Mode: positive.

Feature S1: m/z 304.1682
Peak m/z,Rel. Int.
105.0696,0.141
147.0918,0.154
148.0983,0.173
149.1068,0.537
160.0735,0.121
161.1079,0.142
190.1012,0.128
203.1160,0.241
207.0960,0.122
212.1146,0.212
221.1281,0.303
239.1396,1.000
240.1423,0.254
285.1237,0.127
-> Small ions: 105.0696 C8H9+. Ranked ion formulas (unconfirmed): C13H26N3O3S+ (71% of fragment height). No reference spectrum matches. RT 3.4 min.

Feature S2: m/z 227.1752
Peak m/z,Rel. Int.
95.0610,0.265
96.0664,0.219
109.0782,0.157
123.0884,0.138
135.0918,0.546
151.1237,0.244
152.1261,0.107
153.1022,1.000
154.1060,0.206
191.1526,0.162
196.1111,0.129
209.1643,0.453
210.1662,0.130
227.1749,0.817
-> Ion formula probably C12H23N2O2+. A better scan would help confirm this. RT 3.4 min.

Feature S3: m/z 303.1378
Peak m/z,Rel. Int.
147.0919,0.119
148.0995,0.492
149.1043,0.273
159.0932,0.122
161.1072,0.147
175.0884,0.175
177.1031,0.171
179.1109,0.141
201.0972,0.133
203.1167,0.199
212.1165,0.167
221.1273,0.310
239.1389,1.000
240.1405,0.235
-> Small ions: 161.1072 C10H13N2+. Ranked ion formulas (unconfirmed): C13H23N2O4S+ (87% of fragment height). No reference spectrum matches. RT 3.4 min.

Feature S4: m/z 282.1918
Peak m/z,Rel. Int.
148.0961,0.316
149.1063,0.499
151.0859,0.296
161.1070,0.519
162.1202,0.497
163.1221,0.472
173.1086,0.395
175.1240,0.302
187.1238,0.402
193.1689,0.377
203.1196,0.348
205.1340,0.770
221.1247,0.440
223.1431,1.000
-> Small ions: 161.1070 C10H13N2+, 148.0961 C6H14NO3+. No confident formula. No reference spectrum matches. RT 3.4 min.

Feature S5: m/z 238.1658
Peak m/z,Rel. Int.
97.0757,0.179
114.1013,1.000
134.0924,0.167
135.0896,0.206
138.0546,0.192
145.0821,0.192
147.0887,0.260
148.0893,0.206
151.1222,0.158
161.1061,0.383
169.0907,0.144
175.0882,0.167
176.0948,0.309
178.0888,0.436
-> Small ions: 114.1013 C5H12N3+, 97.0757 C5H9N2+. No confident formula. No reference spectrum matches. RT 3.4 min.

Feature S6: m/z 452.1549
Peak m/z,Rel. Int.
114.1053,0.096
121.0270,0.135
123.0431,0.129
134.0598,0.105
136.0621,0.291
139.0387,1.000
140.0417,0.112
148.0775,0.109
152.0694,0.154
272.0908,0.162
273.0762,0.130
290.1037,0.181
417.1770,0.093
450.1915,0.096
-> Ion formula probably C21H26NO10+. Estimated probability 0.84. RT 3.5 min.
Possible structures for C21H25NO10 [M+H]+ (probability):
  Nc1cc(O)c2c(c1)OC(c1ccc(O)c(O)c1)C(OC1OC(CO)C(O)C(O)C1O)C2: 0.14
  other: 0.86
Assigned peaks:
  290.1037 C15H16NO5+
  273.0762 C15H13O5+
  272.0908 C15H14NO4+
  152.0694 C8H10NO2+
  139.0387 C7H7O3+
  134.0598 C8H8NO+
  123.0431 C7H7O2+

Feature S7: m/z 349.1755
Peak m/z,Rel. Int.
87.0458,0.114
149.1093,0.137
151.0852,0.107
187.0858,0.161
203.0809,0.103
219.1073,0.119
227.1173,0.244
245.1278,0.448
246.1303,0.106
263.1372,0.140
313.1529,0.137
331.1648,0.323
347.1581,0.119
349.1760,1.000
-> C18H25N2O5+; most likely C18H24N2O5 as [M+H]+. No structure assigned. Estimated probability 0.73. RT 3.5 min.
Assigned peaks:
  349.1760 precursor
  331.1648 C18H23N2O4+ (loss of H2O)
  313.1529 C18H21N2O3+ (loss of 2 H2O)
  263.1372 C14H19N2O3+ (loss of C4H6O2)
  245.1278 C14H17N2O2+
  227.1173 C14H15N2O+
  203.0809 C11H11N2O2+
  187.0858 C11H11N2O+

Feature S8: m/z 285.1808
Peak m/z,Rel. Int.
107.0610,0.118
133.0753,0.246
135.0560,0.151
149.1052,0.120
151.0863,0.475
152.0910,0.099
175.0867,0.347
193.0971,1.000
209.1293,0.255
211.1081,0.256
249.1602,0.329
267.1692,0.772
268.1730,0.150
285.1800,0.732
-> Ion formula probably C14H25N2O4+. Estimated probability 0.70. RT 3.5 min.
Assigned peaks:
  285.1800 precursor
  267.1692 C14H23N2O3+ (loss of H2O)
  249.1602 C14H21N2O2+ (loss of 2 H2O)
  211.1081 C10H15N2O3+ (loss of C4H10O)
  209.1293 C11H17N2O2+ (loss of C3H8O2)
  151.0863 C8H11N2O+
  135.0560 C7H7N2O+
  133.0753 C8H9N2+
  107.0610 C6H7N2+

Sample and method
Source: Solanum tuberosum
Acquired on: maXis Impact
Strain: All Red
Flesh color: Red
Treatment: Fries
Material: potato tuber
Method: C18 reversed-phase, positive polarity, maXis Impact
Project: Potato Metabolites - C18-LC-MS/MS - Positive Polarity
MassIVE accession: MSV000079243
